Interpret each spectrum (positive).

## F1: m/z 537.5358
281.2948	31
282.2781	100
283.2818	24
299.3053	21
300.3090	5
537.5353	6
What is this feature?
The ion is C34H69N2O2+. RT = 366 s

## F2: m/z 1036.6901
84.0454	17	C4H6NO+
86.0966	100	C5H12N+
102.0560	15	C4H8NO2+
109.1024	4
132.1035	4
154.1605	5
170.1202	5
185.1669	4
199.1805	31	C11H23N2O+
201.1263	21	C12H15N3+•
227.1791	22	C17H23+
229.1218	19	C15H17O2+
255.1731	4
283.2031	4
328.1926	16	C23H24N2+•
342.2071	7	C21H28NO3+
352.2530	15
370.2668	14	C14H36N5O6+
441.2798	14
554.3669	4
596.4439	4
685.4614	12
Annotation?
C53H94N7O13+; most likely C53H93N7O13 as [M+H]+. No structure assigned. Class: Peptidomimetics. RT = 359 s.
Candidates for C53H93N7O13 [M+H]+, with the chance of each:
- 0.30 Surfactin C, CC(C)CCCCCCCCCC1CC(O)=NC(CCC(=O)O)C(O)=NC(CC(C)C)C(O)=NC(CC(C)C)C(O)=NC(C(C)C)C(O)=NC(CC(=O)O)C(O)=NC(CC(C)C)C(O)=NC(CC(C)C)C(=O)O1
- 0.15 CCCCCCCCCCCCC1CC(=O)NC(CCC(=O)O)C(=O)NC(CC(C)C)C(=O)NC(CC(C)C)C(=O)NC(C(C)C)C(=O)NC(CC(=O)O)C(=O)NC(CC(C)C)C(=O)NC(CC(C)C)C(=O)O1
- 0.07 CC(C)CCCCCCCCCCC1OC(=O)C(CC(C)C)NC(=O)C(CC(C)C)NC(=O)C(CC(=O)O)NC(=O)C(C(C)C)NC(=O)C(CC(C)C)NC(=O)C(CC(C)C)NC(=O)C(CCC(=O)O)NC1=O
- 0.06 CCC(C)CCCCCCCCC1CC(O)=NC(CCC(=O)O)C(O)=NC(CC(C)C)C(O)=NC(CC(C)C)C(O)=NC(C(C)C)C(O)=NC(CC(=O)O)C(O)=NC(CC(C)C)C(O)=NC(CC(C)C)C(=O)O1
- 0.05 CCC(C)CCCCCCCCC1CC(=O)NC(CCC(=O)O)C(=O)NC(CC(C)C)C(=O)NC(CC(C)C)C(=O)NC(C(C)C)C(=O)NC(CC(=O)O)C(=O)NC(CC(C)C)C(=O)NC(C(C)CC)C(=O)O1
- 0.37 other

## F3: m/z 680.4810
327.0777	12	C18H16O4P+
383.1409	29	C22H24O4P+
384.1443	8
439.2035	53	C26H32O4P+
440.2069	19
495.2660	100	C30H40O4P+
496.2693	38
497.2737	4
551.3287	54	C34H48O4P+
552.3320	22
607.3915	51	C38H56O4P+ loss of C4H11N
608.3950	27
609.3984	4
663.4540	33	C42H64O4P+ loss of NH3
664.4573	18
Identity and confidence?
Likely Tris(2,4-di-tert-butylphenyl)phosphate, CC(C)(C)c1ccc(OP(=O)(Oc2ccc(C(C)(C)C)cc2C(C)(C)C)Oc2ccc(C(C)(C)C)cc2C(C)(C)C)c(C(C)(C)C)c1 (C42H63O4P, [M+NH4]+). Class: Organic phosphoric acids and derivatives. RT = 358 s.
Candidates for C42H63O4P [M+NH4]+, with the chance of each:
- 0.86 Tris(2,4-di-tert-butylphenyl)phosphate, CC(C)(C)c1ccc(OP(=O)(Oc2ccc(C(C)(C)C)cc2C(C)(C)C)Oc2ccc(C(C)(C)C)cc2C(C)(C)C)c(C(C)(C)C)c1
- 0.14 other

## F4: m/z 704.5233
79.0544	5	C6H7+
81.0700	31	C6H9+
83.0857	12	C6H11+
85.1013	10	C6H13+
93.0699	6	C7H9+
95.0856	34	C7H11+
97.1012	7	C7H13+
107.0855	5	C8H11+
109.1012	18	C8H13+
121.1012	6	C9H13+
123.1168	10	C9H15+
169.0261	11	C4H10O5P+
239.2369	5	C16H31O+
383.1407	6
439.2035	11
495.2655	18
551.3281	9
575.5036	100	C37H67O4+
576.5071	49
577.5146	16
607.3912	10
663.4548	8
Which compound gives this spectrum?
C38H75NO8P+; most likely C38H71O8P as [M+NH4]+. No structure assigned. Class: Glycerophospholipids. RT = 359 s.
Candidates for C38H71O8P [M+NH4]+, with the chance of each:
- 0.30 CCCCCC=CCC=CCCCCCCCC(=O)OC(COC(=O)CCCCCCCCCCCCCCC)COP(=O)(O)OC
- 0.04 CCCCCC=CCC=CCCCCCCCC(=O)OCC(COP(=O)(O)OC)OC(=O)CCCCCCCCCCCCCCC (in silico)
- 0.66 other

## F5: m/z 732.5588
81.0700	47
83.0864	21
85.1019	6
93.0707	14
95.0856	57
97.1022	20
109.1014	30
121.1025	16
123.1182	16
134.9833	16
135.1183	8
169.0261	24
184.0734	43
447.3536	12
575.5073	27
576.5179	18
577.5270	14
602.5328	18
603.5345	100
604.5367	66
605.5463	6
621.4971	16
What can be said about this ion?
Low-mass fragments fit 109.1014 C8H13+, 95.0856 C7H11+, 81.0700 C6H9+. Formula: undetermined. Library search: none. RT = 359 s

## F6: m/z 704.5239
79.0544	3
81.0701	24	C6H9+
83.0857	9	C6H11+
85.1013	9	C6H13+
93.0700	6	C7H9+
95.0856	29	C7H11+
97.1013	6	C7H13+
107.0856	4
109.1013	16	C8H13+
112.9998	3
121.1012	5	C9H13+
123.1169	8	C9H15+
169.0262	11	C4H10O5P+
239.2372	5	C16H31O+
263.2365	4
447.3471	3
575.5038	100	C37H67O4+
576.5073	49
577.5148	18
Best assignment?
C38H75NO8P+; most likely C38H71O8P as [M+NH4]+. No structure assigned. Class: Glycerophospholipids. RT = 372 s.
Candidates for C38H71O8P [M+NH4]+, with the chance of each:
- 0.30 CCCCCC=CCC=CCCCCCCCC(=O)OC(COC(=O)CCCCCCCCCCCCCCC)COP(=O)(O)OC
- 0.04 CCCCCC=CCC=CCCCCCCCC(=O)OCC(COP(=O)(O)OC)OC(=O)CCCCCCCCCCCCCCC (in silico)
- 0.66 other

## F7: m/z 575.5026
79.0552	10	C6H7+
81.0701	62	C6H9+
83.0857	26	C6H11+
85.1013	23	C6H13+
93.0702	16	C7H9+
95.0856	79	C7H11+
97.1023	12
101.0719	8
105.0709	8	C8H9+
107.0867	10
109.1012	33	C8H13+
119.0857	13	C9H11+
121.1013	13	C9H13+
123.1170	19	C9H15+
133.1028	9
135.1184	9
137.1340	7
149.1349	9
239.2406	11
263.2406	9
447.3566	10
575.5036	100	C37H67O4+ (precursor)
What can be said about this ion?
Tentative composition C37H67O4+. This spectrum alone may not be enough to confirm it. RT = 373 s

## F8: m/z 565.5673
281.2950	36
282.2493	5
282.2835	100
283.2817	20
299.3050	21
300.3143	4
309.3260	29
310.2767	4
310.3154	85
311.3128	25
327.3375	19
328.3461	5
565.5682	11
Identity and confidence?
The ion is C36H73N2O2+. A better scan would help confirm this. Some main peaks are unassigned, so the spectrum may be mixed. RT = 369 s

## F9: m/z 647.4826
79.0552	12	C6H7+
81.0701	100	C6H9+
93.0699	20	C7H9+
95.0857	50	C7H11+
107.0856	20	C8H11+
109.1014	35	C8H13+
119.0870	12
121.1014	32	C9H13+
123.1184	13
133.1031	11
135.1185	15
137.1344	11
149.1328	17	C11H17+
163.1508	10
183.0833	13
187.0756	29	C12H11O2+
225.0949	57
226.0978	10
227.1072	20	C15H15O2+
239.1108	12
251.1062	23	C17H15O2+
447.3536	9
Which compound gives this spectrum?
Tentative composition C46H63O2+. RT = 373 s

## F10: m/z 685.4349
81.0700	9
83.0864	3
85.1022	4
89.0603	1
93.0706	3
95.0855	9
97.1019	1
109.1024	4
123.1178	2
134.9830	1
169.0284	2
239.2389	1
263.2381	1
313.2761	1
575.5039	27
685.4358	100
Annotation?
Tentative composition C42H63NaO4P+. This ion alone may not settle the call. RT = 358 s

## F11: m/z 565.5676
281.2950	34	C18H37N2+
282.2491	4
282.2783	100	C18H36NO+
283.2819	26
299.3055	25	C18H39N2O+
300.3136	5
309.3262	33	C20H41N2+
310.2769	4
310.3155	92
311.3130	25
327.3372	25	C20H43N2O+
328.3455	6
565.5678	14	C36H73N2O2+ (precursor)
What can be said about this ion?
[M+H]+ of C36H72N2O2; probably N-[2-(hexadecanoylamino)ethyl]octadecanamide, CCCCCCCCCCCCCCCCCC(=O)NCCNC(=O)CCCCCCCCCCCCCCC or a near isomer. Class: Fatty Acyls. RT = 363 s.
Candidates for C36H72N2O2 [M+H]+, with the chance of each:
- 0.73 N-[2-(hexadecanoylamino)ethyl]octadecanamide, CCCCCCCCCCCCCCCCCC(=O)NCCNC(=O)CCCCCCCCCCCCCCC
- 0.27 other

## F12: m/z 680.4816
81.0706	3
83.0862	3
95.0864	6	C7H11+
109.1025	6
306.1386	3
327.0789	17	C18H16O4P+
383.1413	42	C22H24O4P+
384.1512	9
439.2025	60	C26H32O4P+
440.2075	25
495.2657	100	C30H40O4P+
496.2686	36
551.3297	49	C34H48O4P+
551.5035	20
552.3317	23
552.5084	11
607.3925	53	C38H56O4P+ loss of C4H11N
608.3945	28
609.4109	5
663.4543	32	C42H64O4P+ loss of NH3
664.4594	19
Best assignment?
Likely Tris(2,4-di-tert-butylphenyl)phosphate, CC(C)(C)c1ccc(OP(=O)(Oc2ccc(C(C)(C)C)cc2C(C)(C)C)Oc2ccc(C(C)(C)C)cc2C(C)(C)C)c(C(C)(C)C)c1 (C42H63O4P, [M+NH4]+). Class: Organic phosphoric acids and derivatives. RT = 365 s.
Candidates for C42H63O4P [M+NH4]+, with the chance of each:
- 0.84 Tris(2,4-di-tert-butylphenyl)phosphate, CC(C)(C)c1ccc(OP(=O)(Oc2ccc(C(C)(C)C)cc2C(C)(C)C)Oc2ccc(C(C)(C)C)cc2C(C)(C)C)c(C(C)(C)C)c1
- 0.16 other

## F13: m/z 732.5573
81.0701	41	C6H9+
83.0859	18	C6H11+
85.1022	13
93.0705	9	C7H9+
95.0857	44	C7H11+
97.1024	16
107.0863	9	C8H11+
109.1015	24	C8H13+
117.0920	9	C6H13O2+
121.1024	16
123.1182	11
134.9836	14	C3H4O4P+
169.0264	23	C4H10O5P+
184.0739	27	C5H15NO4P+
575.5040	39	C37H67O4+
576.5063	28
577.5159	19
602.5229	17
603.5347	100	C39H71O4+
604.5375	52
605.5523	9	C39H73O4+
621.4940	8
Best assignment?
Tentatively the lipid PE 35:1 (C40H78NO8P, [M+H]+). A better scan would help confirm this. RT = 365 s

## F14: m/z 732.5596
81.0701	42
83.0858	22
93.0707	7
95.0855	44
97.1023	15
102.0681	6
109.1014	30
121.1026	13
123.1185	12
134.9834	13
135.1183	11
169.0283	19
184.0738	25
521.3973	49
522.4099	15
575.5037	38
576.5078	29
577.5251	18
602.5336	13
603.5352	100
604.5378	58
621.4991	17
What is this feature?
Low-mass fragments fit 109.1014 C8H13+, 95.0855 C7H11+, 83.0858 C6H11+, 81.0701 C6H9+. Formula: undetermined. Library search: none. RT = 371 s

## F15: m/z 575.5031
79.0551	11	C6H7+
81.0701	81	C6H9+
83.0857	35	C6H11+
85.1013	29	C6H13+
91.0549	9	C7H7+
93.0699	16	C7H9+
95.0856	99	C7H11+
97.1012	21	C7H13+
105.0710	7
107.0855	14	C8H11+
109.1013	47	C8H13+
119.0856	12	C9H11+
121.1014	13	C9H13+
123.1169	28	C9H15+
133.1029	9
135.1184	9
137.1342	9
147.1183	6
239.2410	12
263.2363	13	C18H31O+
447.3570	11
575.5036	100	C37H67O4+ (precursor)
What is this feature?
Tentative composition C37H67O4+. This spectrum alone may not be enough to confirm it. RT = 361 s

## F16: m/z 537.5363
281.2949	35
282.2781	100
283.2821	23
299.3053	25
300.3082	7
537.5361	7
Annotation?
The ion is C34H69N2O2+. RT = 372 s

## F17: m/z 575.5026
79.0552	9	C6H7+
81.0700	60	C6H9+
83.0857	20	C6H11+
85.1013	18	C6H13+
91.0549	4	C7H7+
93.0702	16	C7H9+
95.0856	66	C7H11+
96.0896	6
97.1014	14	C7H13+
105.0710	8
107.0865	10	C8H11+
109.1014	37	C8H13+
119.0870	8
121.1026	10
123.1171	16	C9H15+
133.1026	6
135.1181	9
137.1343	9
239.2406	8
263.2409	10
447.3557	7
575.5042	100	C37H67O4+ (precursor)
What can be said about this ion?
Tentative composition C37H67O4+. This spectrum alone may not be enough to confirm it. RT = 366 s

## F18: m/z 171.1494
83.0864	10	C6H11+ loss of C3H8N2O
89.0710	81	C3H9N2O+ loss of C6H10
100.1130	3
130.0627	9
171.1493	100	C9H19N2O+ (precursor)
Which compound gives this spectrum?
C9H19N2O+; most likely C9H18N2O as [M+H]+. No structure assigned. A better scan would help confirm this. RT = 358 s

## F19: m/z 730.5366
81.0702	69	C6H9+
83.0857	37	C6H11+
85.1021	28	C6H13+
89.0600	32
93.0709	26	C7H9+
95.0857	78	C7H11+
97.1023	28
109.1015	41	C8H13+
121.1028	20
123.1184	24
156.9638	33
169.0261	35	C4H10O5P+
301.2155	24	C20H29O2+
325.2169	20	C22H29O2+
451.2271	21
453.2457	17
475.2274	21
575.5037	100	C37H67O4+
576.5201	27
601.5193	87	C39H69O4+
602.5211	50
603.5338	91	C39H71O4+
Best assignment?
Tentative composition C40H77NO8P+. A better scan would help confirm this. RT = 373 s

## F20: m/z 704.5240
79.0545	4
81.0701	23	C6H9+
83.0857	10	C6H11+
85.1013	9	C6H13+
93.0700	5	C7H9+
95.0856	27	C7H11+
97.1013	6	C7H13+
107.0857	4	C8H11+
109.1013	15	C8H13+
121.1013	4	C9H13+
123.1168	8	C9H15+
135.1169	3
137.1325	4
169.0261	10	C4H10O5P+
239.2370	5	C16H31O+
263.2370	4
575.5037	100	C37H67O4+
576.5073	51
577.5153	16
Which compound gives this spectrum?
C38H75NO8P+; most likely C38H71O8P as [M+NH4]+. No structure assigned. Class: Glycerophospholipids. RT = 366 s.
Candidates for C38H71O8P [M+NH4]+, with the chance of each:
- 0.30 CCCCCC=CCC=CCCCCCCCC(=O)OC(COC(=O)CCCCCCCCCCCCCCC)COP(=O)(O)OC
- 0.04 CCCCCC=CCC=CCCCCCCCC(=O)OCC(COP(=O)(O)OC)OC(=O)CCCCCCCCCCCCCCC (in silico)
- 0.66 other

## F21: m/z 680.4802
81.0709	10
83.0864	5	C6H11+
85.1021	10	C6H13+
89.0607	11
95.0865	11	C7H11+
133.0874	5
327.0848	12
383.1425	29
384.1505	9
439.2036	59	C26H32O4P+
440.2071	16
495.2667	100	C30H40O4P+
496.2683	35
497.2793	5
551.3292	45	C34H48O4P+
551.5042	35
552.3322	17
552.5057	18
607.3934	41	C38H56O4P+ loss of C4H11N
608.3971	20
663.4516	25
664.4690	12
Which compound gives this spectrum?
Likely Tris(2,4-di-tert-butylphenyl)phosphate, CC(C)(C)c1ccc(OP(=O)(Oc2ccc(C(C)(C)C)cc2C(C)(C)C)Oc2ccc(C(C)(C)C)cc2C(C)(C)C)c(C(C)(C)C)c1 (C42H63O4P, [M+NH4]+). Class: Organic phosphoric acids and derivatives. RT = 371 s.
Candidates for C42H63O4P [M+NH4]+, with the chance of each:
- 0.82 Tris(2,4-di-tert-butylphenyl)phosphate, CC(C)(C)c1ccc(OP(=O)(Oc2ccc(C(C)(C)C)cc2C(C)(C)C)Oc2ccc(C(C)(C)C)cc2C(C)(C)C)c(C(C)(C)C)c1
- 0.18 other

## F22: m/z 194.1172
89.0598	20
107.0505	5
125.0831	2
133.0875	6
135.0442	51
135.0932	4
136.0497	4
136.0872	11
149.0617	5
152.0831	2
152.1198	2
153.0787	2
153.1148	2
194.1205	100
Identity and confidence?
Neutral losses: C3H9N to 135.0442. Low-mass fragments fit 136.0872 C7H10N3+, 89.0598 C4H9O2+. Possible markers: 89.0598 (polyethylene glycol unit). Formula: undetermined. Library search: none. RT = 366 s

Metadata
Listed for the study as a whole: Zea mays, Bacillus subtilis
MS platform: Q-Exactive
Preparation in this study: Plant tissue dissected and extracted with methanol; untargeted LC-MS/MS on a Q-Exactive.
This injection: extract: methanol
Project: Corn-Bacillus Interaction V
Tags: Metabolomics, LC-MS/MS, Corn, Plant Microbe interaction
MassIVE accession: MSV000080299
